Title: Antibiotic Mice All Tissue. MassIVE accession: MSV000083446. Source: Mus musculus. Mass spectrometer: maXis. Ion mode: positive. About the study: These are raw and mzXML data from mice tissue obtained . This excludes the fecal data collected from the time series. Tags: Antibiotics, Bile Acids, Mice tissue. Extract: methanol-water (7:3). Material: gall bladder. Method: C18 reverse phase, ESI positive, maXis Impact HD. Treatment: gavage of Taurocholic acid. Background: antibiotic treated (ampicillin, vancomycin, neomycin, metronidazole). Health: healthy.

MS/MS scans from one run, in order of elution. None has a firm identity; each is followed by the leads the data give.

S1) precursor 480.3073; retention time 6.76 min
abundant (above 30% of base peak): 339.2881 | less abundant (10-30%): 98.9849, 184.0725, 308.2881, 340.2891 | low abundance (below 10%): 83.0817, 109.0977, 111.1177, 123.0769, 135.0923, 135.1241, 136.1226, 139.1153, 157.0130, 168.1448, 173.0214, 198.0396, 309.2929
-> Composition C23H47NO7P+; not identified further. Likely class: Glycerophospholipids. This scan alone may not settle the call. (p = 0.98).
Peak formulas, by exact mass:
  339.2881: C21H39O3+ (C2H8NO4P lost)

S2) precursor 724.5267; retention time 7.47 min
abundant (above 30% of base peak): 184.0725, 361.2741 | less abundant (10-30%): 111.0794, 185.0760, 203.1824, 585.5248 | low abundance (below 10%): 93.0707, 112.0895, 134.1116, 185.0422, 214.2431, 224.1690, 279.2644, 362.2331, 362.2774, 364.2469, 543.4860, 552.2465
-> Ion formula probably C41H75NO7P+. Likely class: Glycerophospholipids. (p = 0.77).
Peak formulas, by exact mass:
  111.0794: C7H11O+
  364.2469: C21H34NO4+
  543.4860: C33H68O3P+ (C8H7NO4 lost)

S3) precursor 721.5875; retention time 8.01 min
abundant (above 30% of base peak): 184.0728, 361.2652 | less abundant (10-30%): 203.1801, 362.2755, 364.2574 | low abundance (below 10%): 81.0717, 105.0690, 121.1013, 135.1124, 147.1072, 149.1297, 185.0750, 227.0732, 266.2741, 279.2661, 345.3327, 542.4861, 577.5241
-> Low-mass fragments fit 121.1013 C9H13+, 105.0690 C8H9+.

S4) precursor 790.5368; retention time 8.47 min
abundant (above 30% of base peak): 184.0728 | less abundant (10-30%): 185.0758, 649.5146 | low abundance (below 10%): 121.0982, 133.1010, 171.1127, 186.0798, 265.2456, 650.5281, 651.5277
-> Ion formula probably C43H78NNaO8P+. Another ion of the same compound would help confirm this. (p = 0.80)

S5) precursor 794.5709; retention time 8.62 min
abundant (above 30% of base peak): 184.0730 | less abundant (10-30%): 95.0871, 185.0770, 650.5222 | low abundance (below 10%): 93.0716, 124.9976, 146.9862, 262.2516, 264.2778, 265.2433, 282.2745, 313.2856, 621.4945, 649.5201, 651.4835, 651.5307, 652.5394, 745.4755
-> Likely formula C45H80NO8P ([M+H]+, ion C45H81NO8P+). Likely class: Glycerophospholipids. (p = 0.76).
Peak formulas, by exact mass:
  652.5394: C39H75NO4P+ (C6H6O4 lost)

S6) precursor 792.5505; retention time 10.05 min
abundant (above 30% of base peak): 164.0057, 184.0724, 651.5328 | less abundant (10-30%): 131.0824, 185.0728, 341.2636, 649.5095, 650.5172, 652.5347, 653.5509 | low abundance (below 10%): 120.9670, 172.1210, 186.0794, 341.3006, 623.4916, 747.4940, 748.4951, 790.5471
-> Ion formula probably C45H79NO8P+. Likely class: Glycerophospholipids. (p = 0.76).
Peak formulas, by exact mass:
  651.5328: C43H71O4+ (C2H8NO4P lost)
  747.4940: C43H72O8P+ (C2H7N lost)

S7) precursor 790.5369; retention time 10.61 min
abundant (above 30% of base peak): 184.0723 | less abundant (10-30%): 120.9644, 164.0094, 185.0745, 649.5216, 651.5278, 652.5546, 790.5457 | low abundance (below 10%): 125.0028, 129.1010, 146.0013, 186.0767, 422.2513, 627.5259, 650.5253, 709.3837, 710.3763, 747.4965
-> Ion formula probably C45H77NO8P+. Likely class: Glycerophospholipids. (p = 0.71).
Peak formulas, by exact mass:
  164.0094: C4H7NO4P+
  650.5253: C39H73NO4P+ (C6H4O4 lost)

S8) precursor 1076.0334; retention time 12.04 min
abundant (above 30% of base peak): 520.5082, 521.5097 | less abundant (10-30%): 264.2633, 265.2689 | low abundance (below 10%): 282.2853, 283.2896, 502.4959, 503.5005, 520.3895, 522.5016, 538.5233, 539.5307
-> Ion formula probably C68H135N2O6+. Another ion of the same compound would help confirm this. Much of the strong signal is not assigned to this ion.
